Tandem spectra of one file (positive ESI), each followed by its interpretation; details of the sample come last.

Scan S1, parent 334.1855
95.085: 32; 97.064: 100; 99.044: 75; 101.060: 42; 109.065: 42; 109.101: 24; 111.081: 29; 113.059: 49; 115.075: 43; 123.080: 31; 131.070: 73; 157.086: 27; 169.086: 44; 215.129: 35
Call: Likely formula C15H24O7 ([M+NH4]+, ion C15H28NO7+). A better scan would help confirm this. Confidence 0.74. Eluted at 6.5 min.
Annotated peaks: 169.086 C9H13O3+ (C6H15NO4 lost) | 157.086 C8H13O3+ (C7H15NO4 lost) | 131.070 C6H11O3+ | 123.080 C8H11O+ | 115.075 C6H11O2+ | 113.059 C6H9O2+ | 111.081 C7H11O+ | 109.101 C8H13+ | 109.065 C7H9O+ | 101.060 C5H9O2+ | 99.044 C5H7O2+ | 97.064 C6H9O+ | 95.085 C7H11+

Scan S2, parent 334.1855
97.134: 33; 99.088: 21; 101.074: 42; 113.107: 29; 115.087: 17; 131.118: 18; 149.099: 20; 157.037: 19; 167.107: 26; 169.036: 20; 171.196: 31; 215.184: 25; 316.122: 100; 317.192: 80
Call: The ion is C15H28NO7+. A better scan would help confirm this. Some main peaks are unassigned, so the spectrum may be mixed. Eluted at 6.5 min.

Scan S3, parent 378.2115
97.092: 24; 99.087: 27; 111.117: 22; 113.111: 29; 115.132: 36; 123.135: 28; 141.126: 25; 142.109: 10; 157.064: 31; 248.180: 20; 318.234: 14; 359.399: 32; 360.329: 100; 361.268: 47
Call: By mass alone: 142.109 C5H12N5+, 111.117 C8H15+. Eluted at 6.5 min.

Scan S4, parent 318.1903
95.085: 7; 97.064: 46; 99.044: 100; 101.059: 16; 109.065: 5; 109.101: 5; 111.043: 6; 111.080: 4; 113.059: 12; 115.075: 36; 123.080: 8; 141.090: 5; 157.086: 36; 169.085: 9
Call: Likely formula C15H24O6 ([M+NH4]+, ion C15H28NO6+). Confidence 0.88. Eluted at 6.5 min.
Possible structures for C15H24O6 [M+NH4]+ (probability): CC=COC1C(C2COC(C)(C)O2)OC2OC(C)(C)OC21 (0.11) | not listed (0.89)
Annotated peaks: 169.085 C9H13O3+ (C6H15NO3 lost) | 157.086 C8H13O3+ (C7H15NO3 lost) | 141.090 C8H13O2+ (C7H15NO4 lost) | 123.080 C8H11O+ (C7H17NO5 lost) | 115.075 C6H11O2+ | 113.059 C6H9O2+ | 111.080 C7H11O+ | 111.043 C6H7O2+ | 109.101 C8H13+ | 109.065 C7H9O+ | 101.059 C5H9O2+ | 99.044 C5H7O2+ | 97.064 C6H9O+ | 95.085 C7H11+

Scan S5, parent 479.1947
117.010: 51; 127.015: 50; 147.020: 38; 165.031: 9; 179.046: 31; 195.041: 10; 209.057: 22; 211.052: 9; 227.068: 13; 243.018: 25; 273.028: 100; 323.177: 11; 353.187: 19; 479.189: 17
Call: Likely formula C21H36O8P2 ([M+H]+, ion C21H37O8P2+). Confidence 0.81. Eluted at 6.5 min.
Possible structures for C21H36O8P2 [M+H]+ (probability): COP(=O)(OC)OCC1(CO)COP(Oc2ccc(C(C)(C)C)cc2C(C)(C)C)OC1 (in silico) (0.13) | not listed (0.87)
Annotated peaks: 479.189 precursor | 353.187 C19H30O4P+ (C2H7O4P lost) | 323.177 C18H28O3P+ (C3H9O5P lost) | 273.028 C7H15O7P2+ | 243.018 C6H13O6P2+ | 211.052 C10H12O3P+ | 209.057 C7H14O5P+ | 195.041 C6H12O5P+ | 179.046 C6H12O4P+ | 165.031 C5H10O4P+ | 147.020 C5H8O3P+ | 127.015 C2H8O4P+

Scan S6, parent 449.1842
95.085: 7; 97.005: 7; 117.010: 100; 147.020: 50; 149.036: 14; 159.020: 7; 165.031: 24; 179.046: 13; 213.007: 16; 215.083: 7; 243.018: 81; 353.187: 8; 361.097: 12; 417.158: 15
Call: Best ion formula, uncertain: C20H35O7P2+. Confidence 0.58. Eluted at 6.6 min.
Annotated peaks: 417.158 C19H31O6P2+ (CH4O lost) | 361.097 C15H23O6P2+ (C5H12O lost) | 353.187 C19H30O4P+ (CH5O3P lost) | 243.018 C6H13O6P2+ | 215.083 C10H16O3P+ | 213.007 C5H11O5P2+ | 179.046 C6H12O4P+ | 165.031 C5H10O4P+ | 159.020 C6H8O3P+ | 149.036 C5H10O3P+ | 147.020 C5H8O3P+ | 97.005 CH6O3P+ | 95.085 C7H11+

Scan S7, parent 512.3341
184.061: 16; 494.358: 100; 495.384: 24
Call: The ion is C24H51NO8P+. A better scan would help confirm this. Some main peaks are unassigned, so the spectrum may be mixed. Eluted at 6.7 min.

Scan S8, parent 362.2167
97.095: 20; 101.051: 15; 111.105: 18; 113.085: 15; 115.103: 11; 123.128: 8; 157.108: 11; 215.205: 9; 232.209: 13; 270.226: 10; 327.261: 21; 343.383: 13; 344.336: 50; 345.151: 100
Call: The ion is C17H32NO7+. A better scan would help confirm this. Some main peaks are unassigned, so the spectrum may be mixed. Eluted at 6.7 min.

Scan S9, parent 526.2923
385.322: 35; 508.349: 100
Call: Best ion formula, uncertain: C30H36N7O2+. A better scan would help confirm this. Some main peaks are unassigned, so the spectrum may be mixed. Eluted at 6.8 min.

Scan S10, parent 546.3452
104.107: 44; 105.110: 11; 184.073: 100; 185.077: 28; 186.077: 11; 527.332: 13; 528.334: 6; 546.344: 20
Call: Best ion formula, uncertain: C28H51NO7P+. The selected precursor is its M+2 isotope peak. Confidence 0.63. Eluted at 6.8 min.

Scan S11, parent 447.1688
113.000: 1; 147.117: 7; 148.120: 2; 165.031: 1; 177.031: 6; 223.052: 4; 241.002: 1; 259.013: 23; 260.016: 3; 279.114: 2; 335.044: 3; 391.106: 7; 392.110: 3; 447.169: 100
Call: Neutral losses: C4H8 to 391.106. By mass alone: 147.117 C11H15+. Eluted at 6.8 min.

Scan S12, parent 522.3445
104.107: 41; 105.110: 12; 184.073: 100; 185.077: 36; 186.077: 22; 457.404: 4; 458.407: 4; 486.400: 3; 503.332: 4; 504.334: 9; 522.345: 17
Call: Probably LPC 18:2, C26H50NO7P, as [M+H]+. The selected precursor is its M+2 isotope peak. Confidence 0.73. Eluted at 6.8 min.

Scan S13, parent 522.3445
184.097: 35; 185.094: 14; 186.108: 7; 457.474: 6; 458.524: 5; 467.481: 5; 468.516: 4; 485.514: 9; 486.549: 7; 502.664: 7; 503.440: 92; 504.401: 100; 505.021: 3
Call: Best ion formula, uncertain: C26H51NO7P+. The selected precursor is its M+2 isotope peak. Eluted at 6.8 min.

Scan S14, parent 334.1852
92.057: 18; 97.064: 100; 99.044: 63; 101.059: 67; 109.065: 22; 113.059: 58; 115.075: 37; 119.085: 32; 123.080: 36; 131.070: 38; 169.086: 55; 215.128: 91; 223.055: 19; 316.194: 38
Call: Likely formula C15H24O7 ([M+NH4]+, ion C15H28NO7+). A better scan would help confirm this. Confidence 0.74. Eluted at 6.8 min.
Annotated peaks: 215.128 C11H19O4+ (C4H9NO3 lost) | 169.086 C9H13O3+ (C6H15NO4 lost) | 131.070 C6H11O3+ | 123.080 C8H11O+ | 119.085 C9H11+ | 115.075 C6H11O2+ | 113.059 C6H9O2+ | 109.065 C7H9O+ | 101.059 C5H9O2+ | 99.044 C5H7O2+ | 97.064 C6H9O+

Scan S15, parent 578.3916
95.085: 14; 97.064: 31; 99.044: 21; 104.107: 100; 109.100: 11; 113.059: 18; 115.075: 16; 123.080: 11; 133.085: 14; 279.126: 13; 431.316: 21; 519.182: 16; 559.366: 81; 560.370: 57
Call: By mass alone: 115.075 C6H11O2+, 109.100 C8H13+, 104.107 C5H14NO+, 95.085 C7H11+. Possible markers: 104.107 (choline). Eluted at 6.9 min.

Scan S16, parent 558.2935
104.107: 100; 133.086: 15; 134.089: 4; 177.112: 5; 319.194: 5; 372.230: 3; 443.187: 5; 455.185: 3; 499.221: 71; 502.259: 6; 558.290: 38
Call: Probably LPC 18:2, C26H50NO7P, as [M+K]+. This ion alone may not settle the call. Confidence 0.79. Eluted at 6.9 min.
Annotated peaks: 558.290 precursor | 499.221 C23H41KO7P+ (C3H9N lost) | 104.107 C5H14NO+

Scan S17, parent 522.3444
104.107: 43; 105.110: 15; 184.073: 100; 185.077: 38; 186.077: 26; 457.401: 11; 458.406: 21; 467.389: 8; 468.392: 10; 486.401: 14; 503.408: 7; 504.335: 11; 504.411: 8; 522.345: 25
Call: A weak lead: LPC 18:2, C26H50NO7P, [M+H]+. The selected precursor is its M+2 isotope peak. Confidence 0.54. Eluted at 7.0 min.

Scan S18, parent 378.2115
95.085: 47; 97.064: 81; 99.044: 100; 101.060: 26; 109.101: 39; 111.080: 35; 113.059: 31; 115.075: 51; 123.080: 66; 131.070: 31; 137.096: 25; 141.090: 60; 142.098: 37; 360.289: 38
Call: Best ion formula, uncertain: C17H32NO8+. A better scan would help confirm this. Confidence 0.74. Eluted at 7.0 min.
Annotated peaks: 141.090 C8H13O2+ | 137.096 C9H13O+ | 131.070 C6H11O3+ | 123.080 C8H11O+ | 115.075 C6H11O2+ | 113.059 C6H9O2+ | 111.080 C7H11O+ | 109.101 C8H13+ | 101.060 C5H9O2+ | 99.044 C5H7O2+ | 97.064 C6H9O+ | 95.085 C7H11+

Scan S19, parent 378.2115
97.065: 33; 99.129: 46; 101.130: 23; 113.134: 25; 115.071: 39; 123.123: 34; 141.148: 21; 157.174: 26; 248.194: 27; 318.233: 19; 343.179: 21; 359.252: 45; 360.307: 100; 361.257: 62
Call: Best ion formula, uncertain: C17H32NO8+. A better scan would help confirm this. Some main peaks are unassigned, so the spectrum may be mixed. Eluted at 7.0 min.

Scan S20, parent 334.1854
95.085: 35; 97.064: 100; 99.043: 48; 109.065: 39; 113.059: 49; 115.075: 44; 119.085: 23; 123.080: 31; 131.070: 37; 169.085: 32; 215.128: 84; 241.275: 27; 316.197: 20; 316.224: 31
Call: Likely formula C15H24O7 ([M+NH4]+, ion C15H28NO7+). A better scan would help confirm this. Confidence 0.75. Eluted at 7.0 min.
Annotated peaks: 215.128 C11H19O4+ (C4H9NO3 lost) | 169.085 C9H13O3+ (C6H15NO4 lost) | 131.070 C6H11O3+ | 123.080 C8H11O+ | 119.085 C9H11+ | 115.075 C6H11O2+ | 113.059 C6H9O2+ | 109.065 C7H9O+ | 99.043 C5H7O2+ | 97.064 C6H9O+ | 95.085 C7H11+

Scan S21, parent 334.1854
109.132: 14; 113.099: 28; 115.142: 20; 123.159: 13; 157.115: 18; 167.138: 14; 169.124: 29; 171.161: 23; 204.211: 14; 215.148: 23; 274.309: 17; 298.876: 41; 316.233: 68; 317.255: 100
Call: The ion is C15H28NO7+. A better scan would help confirm this. Eluted at 7.0 min.

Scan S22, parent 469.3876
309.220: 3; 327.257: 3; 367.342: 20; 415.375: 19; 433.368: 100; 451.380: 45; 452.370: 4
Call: Best ion formula, uncertain: C28H53O5+. A better scan would help confirm this. Confidence 0.69. Eluted at 7.0 min.
Annotated peaks: 433.368 C28H49O3+ (2 H2O lost)

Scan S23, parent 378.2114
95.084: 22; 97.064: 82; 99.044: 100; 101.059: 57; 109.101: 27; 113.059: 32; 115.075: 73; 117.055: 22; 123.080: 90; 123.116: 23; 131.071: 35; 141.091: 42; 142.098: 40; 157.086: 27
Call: Best ion formula, uncertain: C17H32NO8+. A better scan would help confirm this. Confidence 0.71. Eluted at 7.1 min.
Annotated peaks: 157.086 C8H13O3+ | 141.091 C8H13O2+ | 131.071 C6H11O3+ | 123.116 C9H15+ | 123.080 C8H11O+ | 117.055 C5H9O3+ | 115.075 C6H11O2+ | 113.059 C6H9O2+ | 109.101 C8H13+ | 101.059 C5H9O2+ | 99.044 C5H7O2+ | 97.064 C6H9O+ | 95.084 C7H11+

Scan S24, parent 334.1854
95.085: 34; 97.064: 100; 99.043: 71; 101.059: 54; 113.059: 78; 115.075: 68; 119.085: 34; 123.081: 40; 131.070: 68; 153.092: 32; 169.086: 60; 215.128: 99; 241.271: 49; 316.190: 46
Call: The ion is C15H28NO7+. A better scan would help confirm this. Confidence 0.93. Eluted at 7.2 min.
Annotated peaks: 215.128 C11H19O4+ (C4H9NO3 lost) | 169.086 C9H13O3+ (C6H15NO4 lost) | 153.092 C9H13O2+ (C6H15NO5 lost) | 131.070 C6H11O3+ | 123.081 C8H11O+ | 119.085 C9H11+ | 115.075 C6H11O2+ | 113.059 C6H9O2+ | 101.059 C5H9O2+ | 99.043 C5H7O2+ | 97.064 C6H9O+ | 95.085 C7H11+

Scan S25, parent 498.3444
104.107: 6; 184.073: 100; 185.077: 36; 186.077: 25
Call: Best ion formula, uncertain: C24H51NO7P+. The selected precursor is its M+2 isotope peak. Confidence 0.84. Eluted at 7.3 min.

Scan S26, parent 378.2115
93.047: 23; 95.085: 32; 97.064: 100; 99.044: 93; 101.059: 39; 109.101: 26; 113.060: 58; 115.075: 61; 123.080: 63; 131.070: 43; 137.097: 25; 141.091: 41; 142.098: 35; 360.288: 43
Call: Formula candidates: C17H32NO8+ (score 0.63, explains 72%). The first would be C17H28O8 as [M+NH4]+. If C17H32NO8+: fragment formulas: 141.091 C8H13O2+, 137.097 C9H13O+, 131.070 C6H11O3+, 123.080 C8H11O+, 115.075 C6H11O2+, 113.060 C6H9O2+, 109.101 C8H13+, 101.059 C5H9O2+, 99.044 C5H7O2+, 97.064 C6H9O+, 95.085 C7H11+. Eluted at 7.3 min.

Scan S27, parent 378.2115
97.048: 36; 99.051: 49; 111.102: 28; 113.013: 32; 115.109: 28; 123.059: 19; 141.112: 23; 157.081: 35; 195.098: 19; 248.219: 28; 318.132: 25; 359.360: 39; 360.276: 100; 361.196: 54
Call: Unassigned. Eluted at 7.3 min.

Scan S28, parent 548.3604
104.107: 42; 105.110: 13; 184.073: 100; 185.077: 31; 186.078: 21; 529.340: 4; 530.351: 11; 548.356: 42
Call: A weak lead: LPC 20:3, C28H52NO7P, [M+H]+. The selected precursor is its M+2 isotope peak. Confidence 0.64. Eluted at 7.3 min.

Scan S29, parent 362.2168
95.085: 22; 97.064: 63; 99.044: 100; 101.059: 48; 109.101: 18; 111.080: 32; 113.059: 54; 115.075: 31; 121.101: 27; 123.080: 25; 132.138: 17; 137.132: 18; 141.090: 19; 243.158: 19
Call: Likely formula C17H28O7 ([M+NH4]+, ion C17H32NO7+). Confidence 0.78. Eluted at 7.4 min.
Annotated peaks: 243.158 C13H23O4+ (C4H9NO3 lost) | 141.090 C8H13O2+ | 137.132 C10H17+ | 123.080 C8H11O+ | 121.101 C9H13+ | 115.075 C6H11O2+ | 113.059 C6H9O2+ | 111.080 C7H11O+ | 109.101 C8H13+ | 101.059 C5H9O2+ | 99.044 C5H7O2+ | 97.064 C6H9O+ | 95.085 C7H11+

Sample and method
Species: Homo sapiens
Instrument: LTQ Velos ETD
Study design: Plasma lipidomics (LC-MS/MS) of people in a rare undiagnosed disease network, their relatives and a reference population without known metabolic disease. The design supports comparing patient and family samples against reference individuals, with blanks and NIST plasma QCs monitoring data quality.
Method: LC-MS/MS lipidomics positive mode
Clinical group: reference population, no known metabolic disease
Material: blood plasma
Data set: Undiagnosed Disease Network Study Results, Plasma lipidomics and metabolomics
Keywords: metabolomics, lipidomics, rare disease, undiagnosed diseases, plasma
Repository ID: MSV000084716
